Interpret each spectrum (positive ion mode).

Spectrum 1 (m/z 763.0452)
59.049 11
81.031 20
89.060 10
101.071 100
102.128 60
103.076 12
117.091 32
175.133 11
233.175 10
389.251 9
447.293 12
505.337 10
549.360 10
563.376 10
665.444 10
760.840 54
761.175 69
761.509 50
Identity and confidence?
Low-mass fragments fit 102.128 C6H16N+, 101.071 C4H9N2O+, 89.060 C4H9O2+, 59.049 C3H7O+. Elutes at 3274 s.

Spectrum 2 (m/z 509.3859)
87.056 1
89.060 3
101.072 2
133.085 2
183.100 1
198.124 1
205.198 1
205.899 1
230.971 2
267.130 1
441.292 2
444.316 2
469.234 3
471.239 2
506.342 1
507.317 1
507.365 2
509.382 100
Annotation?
Low-mass fragments fit 101.072 C4H9N2O+, 89.060 C4H9O2+, 87.056 C3H7N2O+. Elutes at 3275 s.

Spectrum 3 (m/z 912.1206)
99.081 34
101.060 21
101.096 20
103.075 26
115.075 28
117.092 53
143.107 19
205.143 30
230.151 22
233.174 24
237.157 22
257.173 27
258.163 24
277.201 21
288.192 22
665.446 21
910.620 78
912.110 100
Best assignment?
Low-mass fragments fit 117.092 C6H13O2+. Elutes at 3276 s.

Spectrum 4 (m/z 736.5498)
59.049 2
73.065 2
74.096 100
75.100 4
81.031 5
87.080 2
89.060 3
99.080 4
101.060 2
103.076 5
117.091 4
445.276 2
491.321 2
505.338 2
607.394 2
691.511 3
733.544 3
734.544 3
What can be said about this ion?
Low-mass fragments fit 103.076 C5H11O2+, 74.096 C4H12N+. Elutes at 3278 s.

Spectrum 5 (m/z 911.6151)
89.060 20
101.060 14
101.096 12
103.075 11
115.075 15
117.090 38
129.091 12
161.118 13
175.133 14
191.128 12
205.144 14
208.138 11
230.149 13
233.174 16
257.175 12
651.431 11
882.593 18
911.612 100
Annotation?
Low-mass fragments fit 89.060 C4H9O2+. Elutes at 3279 s.

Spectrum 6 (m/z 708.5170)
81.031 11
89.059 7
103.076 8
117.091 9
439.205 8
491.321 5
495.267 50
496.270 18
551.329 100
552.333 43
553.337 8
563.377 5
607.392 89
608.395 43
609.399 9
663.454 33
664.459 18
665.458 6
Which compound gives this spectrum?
Mass differences fit C2H7N to 663.454. Low-mass fragments fit 89.059 C4H9O2+. Elutes at 3282 s.

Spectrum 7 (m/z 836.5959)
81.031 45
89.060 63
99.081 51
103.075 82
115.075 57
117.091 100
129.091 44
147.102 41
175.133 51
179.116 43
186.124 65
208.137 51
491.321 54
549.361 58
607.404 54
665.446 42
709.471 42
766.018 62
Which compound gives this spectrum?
Low-mass fragments fit 89.060 C4H9O2+. Elutes at 3284 s.

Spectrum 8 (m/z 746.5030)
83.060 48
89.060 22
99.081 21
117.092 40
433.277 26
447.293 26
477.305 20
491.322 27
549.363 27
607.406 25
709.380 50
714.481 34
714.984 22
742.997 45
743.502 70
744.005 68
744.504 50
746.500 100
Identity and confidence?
Low-mass fragments fit 99.081 C6H11O+, 89.060 C4H9O2+, 83.060 C4H7N2+. Elutes at 3284 s.

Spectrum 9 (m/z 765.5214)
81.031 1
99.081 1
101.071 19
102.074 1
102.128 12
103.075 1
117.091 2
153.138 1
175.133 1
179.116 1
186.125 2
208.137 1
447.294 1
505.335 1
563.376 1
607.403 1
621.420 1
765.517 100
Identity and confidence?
Low-mass fragments fit 153.138 C9H17N2+, 102.128 C6H16N+, 101.071 C4H9N2O+, 99.081 C6H11O+. Elutes at 3290 s.

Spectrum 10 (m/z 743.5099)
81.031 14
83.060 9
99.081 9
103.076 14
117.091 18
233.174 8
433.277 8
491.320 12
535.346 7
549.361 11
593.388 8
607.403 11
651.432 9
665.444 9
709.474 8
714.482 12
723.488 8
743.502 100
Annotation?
Low-mass fragments fit 103.076 C5H11O2+, 83.060 C4H7N2+. Elutes at 3292 s.

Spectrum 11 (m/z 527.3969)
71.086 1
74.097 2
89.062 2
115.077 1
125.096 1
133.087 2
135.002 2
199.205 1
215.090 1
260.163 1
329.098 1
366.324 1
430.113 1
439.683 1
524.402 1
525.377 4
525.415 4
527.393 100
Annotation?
Low-mass fragments fit 133.087 C6H13O3+, 74.097 C4H12N+, 71.086 C5H11+. Elutes at 3295 s.

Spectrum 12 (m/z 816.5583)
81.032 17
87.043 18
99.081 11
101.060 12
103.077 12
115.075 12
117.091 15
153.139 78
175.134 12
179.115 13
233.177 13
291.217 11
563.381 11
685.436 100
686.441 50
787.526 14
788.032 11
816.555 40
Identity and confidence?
Low-mass fragments fit 153.139 C9H17N2+, 99.081 C6H11O+, 87.043 C4H7O2+. Elutes at 3297 s.

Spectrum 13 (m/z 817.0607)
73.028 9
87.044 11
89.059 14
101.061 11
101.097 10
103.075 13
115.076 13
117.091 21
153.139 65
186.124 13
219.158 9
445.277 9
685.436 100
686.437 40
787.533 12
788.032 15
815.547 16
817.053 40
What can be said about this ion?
Low-mass fragments fit 153.139 C9H17N2+, 115.076 C6H11O2+, 89.059 C4H9O2+, 87.044 C4H7O2+, 73.028 C3H5O2+. Elutes at 3298 s.

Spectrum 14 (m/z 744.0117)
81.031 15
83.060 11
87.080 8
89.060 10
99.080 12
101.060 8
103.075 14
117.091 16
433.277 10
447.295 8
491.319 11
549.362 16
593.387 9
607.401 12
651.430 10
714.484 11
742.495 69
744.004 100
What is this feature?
Low-mass fragments fit 89.060 C4H9O2+, 83.060 C4H7N2+. Elutes at 3299 s.

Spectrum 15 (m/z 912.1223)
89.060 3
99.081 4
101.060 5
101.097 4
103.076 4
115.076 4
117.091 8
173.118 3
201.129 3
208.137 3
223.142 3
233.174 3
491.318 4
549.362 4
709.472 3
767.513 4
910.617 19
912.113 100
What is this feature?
Low-mass fragments fit 115.076 C6H11O2+, 89.060 C4H9O2+. Elutes at 3301 s.

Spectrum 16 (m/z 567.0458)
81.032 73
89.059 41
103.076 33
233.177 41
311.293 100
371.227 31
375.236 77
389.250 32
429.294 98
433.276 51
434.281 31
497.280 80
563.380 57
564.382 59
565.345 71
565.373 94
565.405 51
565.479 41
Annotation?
Low-mass fragments fit 103.076 C5H11O2+, 89.059 C4H9O2+. Elutes at 3301 s.

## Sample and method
Source: Nocardia
MS platform: maXis
Preparation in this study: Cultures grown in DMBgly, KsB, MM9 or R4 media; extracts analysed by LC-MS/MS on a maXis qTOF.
Strain: IFM0406
Medium: MM9
Project: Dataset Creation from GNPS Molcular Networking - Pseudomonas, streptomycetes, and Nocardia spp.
